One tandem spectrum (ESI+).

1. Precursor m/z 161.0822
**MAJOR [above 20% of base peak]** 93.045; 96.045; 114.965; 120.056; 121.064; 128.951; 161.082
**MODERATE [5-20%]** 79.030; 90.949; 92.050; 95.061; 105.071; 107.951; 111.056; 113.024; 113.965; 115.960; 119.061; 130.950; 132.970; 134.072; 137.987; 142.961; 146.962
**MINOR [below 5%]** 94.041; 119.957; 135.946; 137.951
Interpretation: Ion formula probably C8H9N4+. It comes off at 0.3 min.
Peak formulas, by exact mass: 161.082 C8H9N4+ (precursor); 134.072 C7H8N3+ (loss of HCN); 121.064 C6H7N3+•; 120.056 C6H6N3+ (loss of C2H3N); 119.061 C7H7N2+ (loss of CH2N2); 95.061 C5H7N2+ (loss of C3H2N2); 94.041 C4H4N3+ (loss of C4H5N); 93.045 C5H5N2+ (loss of C3H4N2); 92.050 C6H6N+ (loss of C2H3N3); 79.030 C4H3N2+ (loss of C4H6N2)

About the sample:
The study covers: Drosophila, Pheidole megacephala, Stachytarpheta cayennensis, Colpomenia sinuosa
Instrument: Q Exactive
Preparation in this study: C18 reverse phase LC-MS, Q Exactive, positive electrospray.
Run details: material: insect; latitude and longitude as deposited: 21.64 N, 158.07 W; extract: methanol-water (4:1); method: C18 reverse phase, positive mode, Q Exactive
Study: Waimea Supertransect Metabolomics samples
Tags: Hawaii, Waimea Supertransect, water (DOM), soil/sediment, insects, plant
